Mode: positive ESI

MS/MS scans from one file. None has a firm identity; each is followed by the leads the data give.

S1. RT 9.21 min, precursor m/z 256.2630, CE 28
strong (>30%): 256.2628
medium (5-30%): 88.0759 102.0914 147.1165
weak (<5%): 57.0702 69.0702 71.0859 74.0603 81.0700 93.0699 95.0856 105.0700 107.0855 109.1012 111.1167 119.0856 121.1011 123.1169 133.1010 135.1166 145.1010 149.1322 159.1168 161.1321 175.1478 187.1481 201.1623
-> Tentatively Palmitamide, CCCCCCCCCCCCCCCC(N)=O or a related isomer (C16H33NO, [M+H]+).
Peaks:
- 57.0702: C4H9+
- 69.0702: C5H9+
- 71.0859: C5H11+
- 74.0603: C3H8NO+
- 81.0700: C6H9+
- 88.0759: C4H10NO+
- 93.0699: C7H9+
- 95.0856: C7H11+
- 102.0914: C5H12NO+
- 107.0855: C8H11+
- 109.1012: C8H13+
- 111.1167: C8H15+
- 121.1011: C9H13+
- 123.1169: C9H15+
- 135.1166: C10H15+
- 256.2628: precursor
Ranked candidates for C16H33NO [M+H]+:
- 67% Palmitamide, CCCCCCCCCCCCCCCC(N)=O
- 33% none of these

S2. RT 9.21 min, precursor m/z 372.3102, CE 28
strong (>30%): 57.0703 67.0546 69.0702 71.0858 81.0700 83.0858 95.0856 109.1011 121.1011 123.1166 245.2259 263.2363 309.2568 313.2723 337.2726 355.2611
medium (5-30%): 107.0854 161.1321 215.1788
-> Composition C21H42NO4+; not identified further.
Peaks:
- 57.0703: C4H9+
- 67.0546: C5H7+
- 69.0702: C5H9+
- 71.0858: C5H11+
- 81.0700: C6H9+
- 83.0858: C6H11+
- 95.0856: C7H11+
- 107.0854: C8H11+
- 109.1011: C8H13+
- 121.1011: C9H13+
- 123.1166: C9H15+
- 161.1321: C12H17+
- 245.2259: C18H29+
- 263.2363: C18H31O+
- 337.2726: C21H37O3+

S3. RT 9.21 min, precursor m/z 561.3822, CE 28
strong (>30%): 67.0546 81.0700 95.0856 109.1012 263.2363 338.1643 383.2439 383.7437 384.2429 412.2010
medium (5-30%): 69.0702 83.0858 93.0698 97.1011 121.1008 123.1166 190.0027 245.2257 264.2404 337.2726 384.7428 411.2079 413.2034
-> Low-mass fragments fit 123.1166 C9H15+, 121.1008 C9H13+, 109.1012 C8H13+, 97.1011 C7H13+, 95.0856 C7H11+, 93.0698 C7H9+, 83.0858 C6H11+, 81.0700 C6H9+, 69.0702 C5H9+, 67.0546 C5H7+.

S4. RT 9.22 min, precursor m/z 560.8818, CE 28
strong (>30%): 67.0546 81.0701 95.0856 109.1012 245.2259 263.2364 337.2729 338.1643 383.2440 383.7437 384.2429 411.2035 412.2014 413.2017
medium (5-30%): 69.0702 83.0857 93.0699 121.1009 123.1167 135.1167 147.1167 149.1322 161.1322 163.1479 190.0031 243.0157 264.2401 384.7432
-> Low-mass fragments fit 163.1479 C12H19+, 161.1322 C12H17+, 149.1322 C11H17+, 147.1167 C11H15+, 135.1167 C10H15+, 123.1167 C9H15+, 121.1009 C9H13+, 109.1012 C8H13+, 95.0856 C7H11+, 93.0699 C7H9+, 83.0857 C6H11+, 81.0701 C6H9+, 69.0702 C5H9+, 67.0546 C5H7+.

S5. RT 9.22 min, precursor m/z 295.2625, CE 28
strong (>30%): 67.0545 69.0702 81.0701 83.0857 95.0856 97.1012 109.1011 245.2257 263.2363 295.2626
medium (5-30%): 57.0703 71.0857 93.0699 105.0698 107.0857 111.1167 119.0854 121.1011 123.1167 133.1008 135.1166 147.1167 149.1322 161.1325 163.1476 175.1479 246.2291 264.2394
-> A weak lead: FA 18:1;O methyl ester, C19H36O3, [M+H-H2O]+.
Peaks:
- 57.0703: C4H9+
- 67.0545: C5H7+
- 69.0702: C5H9+
- 71.0857: C5H11+
- 81.0701: C6H9+
- 83.0857: C6H11+
- 93.0699: C7H9+
- 95.0856: C7H11+
- 97.1012: C7H13+
- 105.0698: C8H9+
- 107.0857: C8H11+
- 109.1011: C8H13+
- 111.1167: C8H15+
- 119.0854: C9H11+
- 121.1011: C9H13+
- 123.1167: C9H15+
- 133.1008: C10H13+
- 135.1166: C10H15+
- 147.1167: C11H15+
- 149.1322: C11H17+
- 161.1325: C12H17+
- 163.1476: C12H19+
- 245.2257: C18H29+
- 263.2363: C18H31O+
- 295.2626: precursor

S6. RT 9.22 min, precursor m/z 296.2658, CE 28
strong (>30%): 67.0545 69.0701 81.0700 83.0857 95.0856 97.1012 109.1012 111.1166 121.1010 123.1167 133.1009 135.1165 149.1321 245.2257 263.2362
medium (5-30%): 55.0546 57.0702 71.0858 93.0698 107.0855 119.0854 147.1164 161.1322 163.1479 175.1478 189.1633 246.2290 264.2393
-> A weak lead: FA 18:1;O methyl ester, C19H36O3, [M+H-H2O]+. What was isolated is the M+1 isotope of that ion.

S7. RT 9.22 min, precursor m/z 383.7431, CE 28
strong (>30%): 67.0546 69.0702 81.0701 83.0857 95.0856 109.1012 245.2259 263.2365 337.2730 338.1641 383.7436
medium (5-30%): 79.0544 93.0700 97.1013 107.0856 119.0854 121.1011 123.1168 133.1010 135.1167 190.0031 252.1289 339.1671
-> Low-mass fragments fit 135.1167 C10H15+, 133.1010 C10H13+, 123.1168 C9H15+, 121.1011 C9H13+, 119.0854 C9H11+, 109.1012 C8H13+, 107.0856 C8H11+, 97.1013 C7H13+, 95.0856 C7H11+, 93.0700 C7H9+, 83.0857 C6H11+, 81.0701 C6H9+, 79.0544 C6H7+, 69.0702 C5H9+, 67.0546 C5H7+.

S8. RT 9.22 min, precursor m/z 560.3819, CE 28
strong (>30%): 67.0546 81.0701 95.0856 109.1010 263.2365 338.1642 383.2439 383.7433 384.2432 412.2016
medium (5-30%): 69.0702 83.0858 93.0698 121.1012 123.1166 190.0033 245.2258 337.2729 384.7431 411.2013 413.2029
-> Low-mass fragments fit 123.1166 C9H15+, 121.1012 C9H13+, 109.1010 C8H13+, 95.0856 C7H11+, 93.0698 C7H9+, 83.0858 C6H11+, 81.0701 C6H9+, 69.0702 C5H9+, 67.0546 C5H7+.

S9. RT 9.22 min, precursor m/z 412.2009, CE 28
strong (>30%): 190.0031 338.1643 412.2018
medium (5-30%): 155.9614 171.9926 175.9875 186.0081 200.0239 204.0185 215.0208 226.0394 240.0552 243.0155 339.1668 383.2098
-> Ranked ion formulas (unconfirmed): C17H36NO6P2+, score 0.08.

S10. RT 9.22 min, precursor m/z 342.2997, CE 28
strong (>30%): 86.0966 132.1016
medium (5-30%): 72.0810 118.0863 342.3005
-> [M+H]+ of C20H39NO3; probably Leu-C14:0, CCCCCCCCCCCCCC(=O)NC(CC(C)C)C(=O)O or a near isomer.
Peaks:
- 72.0810: C4H10N+
- 86.0966: C5H12N+
- 118.0863: C5H12NO2+
- 132.1016: C6H14NO2+
- 342.3005: precursor

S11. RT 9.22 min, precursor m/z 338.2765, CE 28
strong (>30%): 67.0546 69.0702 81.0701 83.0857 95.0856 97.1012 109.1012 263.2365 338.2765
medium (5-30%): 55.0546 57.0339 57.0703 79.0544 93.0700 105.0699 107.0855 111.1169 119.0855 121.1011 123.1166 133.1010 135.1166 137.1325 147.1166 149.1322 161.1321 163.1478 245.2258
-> A weak lead: MG 18:2, C21H38O4, [M+H-H2O]+. What was isolated is the M+1 isotope of that ion.

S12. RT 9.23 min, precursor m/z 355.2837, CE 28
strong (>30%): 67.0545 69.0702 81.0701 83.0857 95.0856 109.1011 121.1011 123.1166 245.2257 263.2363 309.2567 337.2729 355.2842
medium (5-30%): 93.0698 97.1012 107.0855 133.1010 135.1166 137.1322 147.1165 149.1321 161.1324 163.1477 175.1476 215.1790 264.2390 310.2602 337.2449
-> Ion C21H39O4+, likely [M+H]+ of C21H38O4; structure open.
Peaks:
- 67.0545: C5H7+
- 69.0702: C5H9+
- 81.0701: C6H9+
- 83.0857: C6H11+
- 93.0698: C7H9+
- 95.0856: C7H11+
- 97.1012: C7H13+
- 107.0855: C8H11+
- 109.1011: C8H13+
- 121.1011: C9H13+
- 123.1166: C9H15+
- 133.1010: C10H13+
- 135.1166: C10H15+
- 137.1322: C10H17+
- 147.1165: C11H15+
- 149.1321: C11H17+
- 161.1324: C12H17+
- 163.1477: C12H19+
- 175.1476: C13H19+
- 245.2257: C18H29+
- 263.2363: C18H31O+
- 337.2729: C21H37O3+
- 355.2842: precursor

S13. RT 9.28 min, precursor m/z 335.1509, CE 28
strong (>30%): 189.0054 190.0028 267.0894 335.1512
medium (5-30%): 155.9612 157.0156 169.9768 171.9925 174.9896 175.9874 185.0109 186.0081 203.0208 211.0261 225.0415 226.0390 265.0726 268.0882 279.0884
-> Losses from the precursor: C4H8 to 279.0884, C5H8 to 267.0894.

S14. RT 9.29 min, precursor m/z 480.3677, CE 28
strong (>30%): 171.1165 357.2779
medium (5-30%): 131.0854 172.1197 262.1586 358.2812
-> Low-mass fragments fit 171.1165 C13H15+, 131.0854 C10H11+. Ranked ion formulas (unconfirmed): C28H50NO5+, score 0.34.

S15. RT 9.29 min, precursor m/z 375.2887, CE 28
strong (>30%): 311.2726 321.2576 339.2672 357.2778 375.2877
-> Ion C24H39O3+, likely [M+H]+ of C24H38O3; structure open. Class: Steroids and steroid derivatives.
Peaks:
- 311.2726: C23H35+
- 321.2576: C24H33+
- 339.2672: C24H35O+
- 357.2778: C24H37O2+
- 375.2877: precursor
Ranked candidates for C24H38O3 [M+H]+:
- 6% CC1CCC(=O)OC2CC3C(CCC4CC(O)CCC43C)C3CCC1C23C
- 5% CC(CCC=O)C1CCC2C3CCC4CC(O)CCC4(C)C3CC(=O)C12C
- 5% CC(CCC(=O)O)C1CCC2C3CCC4CCCCC4(C)C3CC(=O)C12C
- 84% none of these
